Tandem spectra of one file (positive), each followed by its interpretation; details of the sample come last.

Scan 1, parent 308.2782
57.033 / 7 C3H5O+, 57.070 / 25 C4H9+, 59.049 / 90 C3H7O+, 69.070 / 5 C5H9+, 71.085 / 26 C5H11+, 72.089 / 3, 73.028 / 14 C3H5O2+, 73.065 / 3, 81.070 / 3, 83.085 / 3, 85.101 / 27 C6H13+, 87.044 / 10 C4H7O2+, 89.059 / 100, 90.063 / 3, 95.085 / 3, 99.080 / 3, 99.117 / 3, 101.059 / 16 C5H9O2+, 107.070 / 8 C4H11O3+, 115.075 / 4, 117.091 / 18 C6H13O2+ loss of C10H25NO2, 133.085 / 30, 141.163 / 3, 151.096 / 56 C6H15O4+ loss of C10H23N, 201.864 / 12, 219.875 / 11, 252.872 / 2, 291.251 / 9 C16H35O4+ loss of NH3
Assignment: Tentatively 2-[2-(2-decoxyethoxy)ethoxy]ethanol, CCCCCCCCCCOCCOCCOCCO or a related isomer (C16H34O4, [M+NH4]+). Confidence 0.51. RT = 26.6 min.
Structure candidates for C16H34O4 [M+NH4]+, most likely first: 2-[2-(2-decoxyethoxy)ethoxy]ethanol, CCCCCCCCCCOCCOCCOCCO (0.14); something else (0.86)

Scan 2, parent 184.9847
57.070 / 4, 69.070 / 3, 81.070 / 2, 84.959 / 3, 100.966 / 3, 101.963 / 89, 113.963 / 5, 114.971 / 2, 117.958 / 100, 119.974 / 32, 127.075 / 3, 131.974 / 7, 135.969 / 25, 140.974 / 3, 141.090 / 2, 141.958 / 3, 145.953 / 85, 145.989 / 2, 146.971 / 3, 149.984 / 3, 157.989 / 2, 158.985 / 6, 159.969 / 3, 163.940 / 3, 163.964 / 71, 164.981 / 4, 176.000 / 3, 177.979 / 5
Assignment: Reads as inorganic or metal-containing ion. Confidence 0.80. RT = 26.6 min

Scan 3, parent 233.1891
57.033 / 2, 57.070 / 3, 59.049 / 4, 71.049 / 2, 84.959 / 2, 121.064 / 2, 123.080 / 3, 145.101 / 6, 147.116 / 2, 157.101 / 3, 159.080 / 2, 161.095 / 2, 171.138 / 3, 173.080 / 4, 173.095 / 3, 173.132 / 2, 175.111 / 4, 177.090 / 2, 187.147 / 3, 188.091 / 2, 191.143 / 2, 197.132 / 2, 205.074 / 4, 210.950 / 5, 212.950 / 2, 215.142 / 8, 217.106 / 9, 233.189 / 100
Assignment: Tentative composition C16H25O+. The call may need more than this one scan. RT = 26.6 min

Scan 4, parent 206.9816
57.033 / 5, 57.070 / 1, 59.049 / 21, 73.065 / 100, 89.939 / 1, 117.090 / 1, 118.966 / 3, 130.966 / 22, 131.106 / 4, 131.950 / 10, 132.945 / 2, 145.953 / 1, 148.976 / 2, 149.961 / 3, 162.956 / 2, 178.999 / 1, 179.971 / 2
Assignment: Precursor loses C2H5NO2 to 131.950. RT = 26.6 min

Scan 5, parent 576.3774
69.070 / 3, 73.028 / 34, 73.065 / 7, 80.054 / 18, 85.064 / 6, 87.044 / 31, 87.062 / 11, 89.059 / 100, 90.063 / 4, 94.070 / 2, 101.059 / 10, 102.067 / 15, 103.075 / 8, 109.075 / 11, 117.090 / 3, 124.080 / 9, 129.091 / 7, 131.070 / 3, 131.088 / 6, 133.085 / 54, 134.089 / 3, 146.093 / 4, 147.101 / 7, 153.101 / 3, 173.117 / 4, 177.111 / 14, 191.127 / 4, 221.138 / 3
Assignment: Fragments with one fitting formula: 147.101 C7H15O3+, 129.091 C7H13O2+, 103.075 C5H11O2+, 101.059 C5H9O2+, 89.059 C4H9O2+, 87.044 C4H7O2+, 85.064 C5H9O+, 73.065 C4H9O+, 73.028 C3H5O2+. Possible markers: 89.059 (polyethylene glycol unit). RT = 26.6 min

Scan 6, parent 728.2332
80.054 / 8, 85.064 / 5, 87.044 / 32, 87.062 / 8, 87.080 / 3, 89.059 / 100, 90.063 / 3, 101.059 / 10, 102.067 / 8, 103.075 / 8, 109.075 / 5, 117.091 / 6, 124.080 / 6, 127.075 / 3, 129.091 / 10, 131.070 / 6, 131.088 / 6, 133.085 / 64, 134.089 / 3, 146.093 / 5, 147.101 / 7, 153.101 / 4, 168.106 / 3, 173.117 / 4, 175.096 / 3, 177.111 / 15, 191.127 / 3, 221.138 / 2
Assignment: Fragments with one fitting formula: 147.101 C7H15O3+, 131.070 C6H11O3+, 129.091 C7H13O2+, 117.091 C6H13O2+, 103.075 C5H11O2+, 101.059 C5H9O2+, 89.059 C4H9O2+, 87.044 C4H7O2+, 85.064 C5H9O+. Possible markers: 89.059 (polyethylene glycol unit). RT = 26.7 min

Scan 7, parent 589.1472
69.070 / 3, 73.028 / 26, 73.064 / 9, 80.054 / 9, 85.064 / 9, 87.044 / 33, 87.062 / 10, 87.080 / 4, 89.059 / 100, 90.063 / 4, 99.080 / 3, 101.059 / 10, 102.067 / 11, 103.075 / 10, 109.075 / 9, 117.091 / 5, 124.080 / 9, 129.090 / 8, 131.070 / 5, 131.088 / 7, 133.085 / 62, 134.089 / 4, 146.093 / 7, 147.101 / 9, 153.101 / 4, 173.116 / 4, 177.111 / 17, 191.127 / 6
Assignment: Candidate ion formulas, none certain: C35H25O9+ (score 0.54, explains 80%). If C35H25O9+: main product ions: 101.059 C5H9O2+, 87.044 C4H7O2+, 85.064 C5H9O+, 73.064 C4H9O+, 73.028 C3H5O2+. RT = 26.7 min

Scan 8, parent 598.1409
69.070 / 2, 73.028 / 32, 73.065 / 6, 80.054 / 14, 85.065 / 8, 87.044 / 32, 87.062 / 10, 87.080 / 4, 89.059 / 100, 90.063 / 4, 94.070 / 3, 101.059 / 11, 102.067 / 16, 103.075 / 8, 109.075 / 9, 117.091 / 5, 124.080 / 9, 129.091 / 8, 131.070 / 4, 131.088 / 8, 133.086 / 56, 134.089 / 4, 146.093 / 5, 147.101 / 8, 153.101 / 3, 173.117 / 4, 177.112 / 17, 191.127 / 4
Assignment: Fragments with one fitting formula: 147.101 C7H15O3+, 129.091 C7H13O2+, 103.075 C5H11O2+, 101.059 C5H9O2+, 89.059 C4H9O2+, 87.044 C4H7O2+, 85.065 C5H9O+, 73.065 C4H9O+, 73.028 C3H5O2+. Possible markers: 89.059 (polyethylene glycol unit). RT = 26.7 min

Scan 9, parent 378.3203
57.070 / 39 C4H9+, 59.049 / 6 C3H7O+, 69.070 / 12 C5H9+, 71.085 / 42 C5H11+, 73.028 / 18 C3H5O2+, 74.096 / 39, 81.070 / 5 C6H9+, 83.085 / 6 C6H11+, 85.101 / 33 C6H13+, 87.044 / 14 C4H7O2+, 89.059 / 67, 101.059 / 57 C5H9O2+, 107.085 / 7 C8H11+, 132.957 / 5, 133.085 / 29, 151.096 / 25 C6H15O4+, 195.122 / 13 C8H19O5+ loss of C12H25N, 227.200 / 100, 228.204 / 20, 255.209 / 5, 302.671 / 5
Assignment: Tentative composition C20H44NO5+. Confidence 0.79. RT = 26.7 min

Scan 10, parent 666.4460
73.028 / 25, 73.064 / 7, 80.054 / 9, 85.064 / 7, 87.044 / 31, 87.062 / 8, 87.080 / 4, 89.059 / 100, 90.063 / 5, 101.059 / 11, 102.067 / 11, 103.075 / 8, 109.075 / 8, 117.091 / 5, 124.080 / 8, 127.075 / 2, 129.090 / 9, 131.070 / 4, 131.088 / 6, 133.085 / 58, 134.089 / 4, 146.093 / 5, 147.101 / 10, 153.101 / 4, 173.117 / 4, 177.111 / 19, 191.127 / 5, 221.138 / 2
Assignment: Fragments with one fitting formula: 147.101 C7H15O3+, 129.090 C7H13O2+, 103.075 C5H11O2+, 101.059 C5H9O2+, 89.059 C4H9O2+, 87.044 C4H7O2+, 85.064 C5H9O+, 73.064 C4H9O+, 73.028 C3H5O2+. Possible markers: 89.059 (polyethylene glycol unit). RT = 26.7 min

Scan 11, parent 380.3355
57.070 / 25 C4H9+, 59.049 / 11 C3H7O+, 69.070 / 4, 71.085 / 22 C5H11+, 73.028 / 3, 73.064 / 3, 74.096 / 3, 81.070 / 2, 83.085 / 3, 85.101 / 24 C6H13+, 87.044 / 6 C4H7O2+, 89.059 / 100, 90.063 / 3, 95.085 / 2, 97.101 / 3, 99.116 / 3, 101.059 / 9 C5H9O2+, 107.070 / 6 C4H11O3+, 115.075 / 2, 133.085 / 47, 151.096 / 9 C6H15O4+, 177.111 / 12, 195.122 / 38 C8H19O5+ loss of C12H27N, 335.278 / 16 C18H39O5+ loss of C2H7N, 336.161 / 16, 336.282 / 2, 337.164 / 3, 363.309 / 6 C20H43O5+ loss of NH3
Assignment: Likely 3,6,9,12-Tetraoxatetracosan-1-ol, CCCCCCCCCCCCOCCOCCOCCOCCO or a close isomer (C20H42O5, [M+NH4]+). Confidence 0.78. RT = 26.7 min.
Structure candidates for C20H42O5 [M+NH4]+, most likely first: 3,6,9,12-Tetraoxatetracosan-1-ol, CCCCCCCCCCCCOCCOCCOCCOCCO (0.78); 2-[2-[2-[2-(5-methylundecoxy)ethoxy]ethoxy]ethoxy]ethanol, CCCCCCC(C)CCCCOCCOCCOCCOCCO (0.05); something else (0.17)

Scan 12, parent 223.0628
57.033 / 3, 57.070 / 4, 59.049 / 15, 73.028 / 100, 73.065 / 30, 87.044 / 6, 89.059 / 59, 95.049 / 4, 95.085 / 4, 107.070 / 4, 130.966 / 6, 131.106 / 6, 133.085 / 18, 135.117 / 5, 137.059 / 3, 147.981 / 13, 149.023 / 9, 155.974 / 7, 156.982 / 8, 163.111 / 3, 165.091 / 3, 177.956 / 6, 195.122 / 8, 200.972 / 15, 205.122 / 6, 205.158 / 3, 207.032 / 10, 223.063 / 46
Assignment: Fragments with one fitting formula: 131.106 C7H15O2+, 89.059 C4H9O2+, 87.044 C4H7O2+, 73.065 C4H9O+, 73.028 C3H5O2+, 59.049 C3H7O+. Possible markers: 89.059 (polyethylene glycol unit). RT = 26.7 min

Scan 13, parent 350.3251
57.070 / 22 C4H9+, 59.049 / 10 C3H7O+, 69.070 / 1, 71.085 / 21 C5H11+, 73.028 / 3, 74.096 / 1, 81.070 / 1, 85.101 / 15 C6H13+, 87.044 / 27 C4H7O2+, 89.059 / 33, 90.063 / 2, 95.085 / 1, 97.101 / 1, 99.117 / 3, 101.059 / 61 C5H9O2+, 107.070 / 2, 113.132 / 1, 117.091 / 1, 133.086 / 12, 151.096 / 30 C6H15O4+ loss of C13H29N, 152.099 / 1, 195.122 / 1, 199.169 / 4, 221.875 / 1, 227.200 / 100, 228.203 / 9, 249.041 / 1, 333.299 / 1
Assignment: Ion C19H44NO4+, likely [M+NH4]+ of C19H40O4; structure open. Confidence 0.88. RT = 26.8 min.
Structure candidates for C19H40O4 [M+NH4]+, most likely first: 2-[2-(2-tridecoxyethoxy)ethoxy]ethanol, CCCCCCCCCCCCCOCCOCCOCCO (0.45); 2-[2-[2-(11-methyldodecoxy)ethoxy]ethoxy]ethanol, CC(C)CCCCCCCCCCOCCOCCOCCO (0.05); something else (0.50)

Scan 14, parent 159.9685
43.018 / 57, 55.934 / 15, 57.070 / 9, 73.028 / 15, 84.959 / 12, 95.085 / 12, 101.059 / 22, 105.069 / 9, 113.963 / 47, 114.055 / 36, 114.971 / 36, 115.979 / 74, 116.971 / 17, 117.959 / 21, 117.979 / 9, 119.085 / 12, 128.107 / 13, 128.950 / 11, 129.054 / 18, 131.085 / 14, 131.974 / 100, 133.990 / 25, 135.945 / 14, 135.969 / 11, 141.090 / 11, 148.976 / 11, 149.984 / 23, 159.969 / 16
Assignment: Likely iron adduct ion: FeC3H6NO3+. Confidence 0.97. RT = 26.8 min

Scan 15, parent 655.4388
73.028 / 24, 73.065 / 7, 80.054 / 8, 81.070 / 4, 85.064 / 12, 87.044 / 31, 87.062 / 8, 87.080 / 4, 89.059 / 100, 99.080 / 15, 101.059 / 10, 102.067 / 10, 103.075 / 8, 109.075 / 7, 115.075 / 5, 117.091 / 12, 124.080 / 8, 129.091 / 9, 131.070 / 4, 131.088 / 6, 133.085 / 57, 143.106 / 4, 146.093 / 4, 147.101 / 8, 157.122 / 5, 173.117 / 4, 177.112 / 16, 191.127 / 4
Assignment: Candidate ion formulas, none certain: C36H63O10+ (score 0.72, explains 82%). If right, neutral C36H62O10, [M+H]+. If C36H63O10+: peaks explained: 191.127 C9H19O4+, 157.122 C9H17O2+, 147.101 C7H15O3+, 129.091 C7H13O2+, 117.091 C6H13O2+, 115.075 C6H11O2+, 103.075 C5H11O2+, 101.059 C5H9O2+, 99.080 C6H11O+, 87.044 C4H7O2+, 85.064 C5H9O+, 81.070 C6H9+, 73.065 C4H9O+, 73.028 C3H5O2+. RT = 26.8 min

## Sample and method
Organism: Archangium primigenium
Instrument: Orbitrap Fusion
This injection: method: Orbitrap Fusion
Project: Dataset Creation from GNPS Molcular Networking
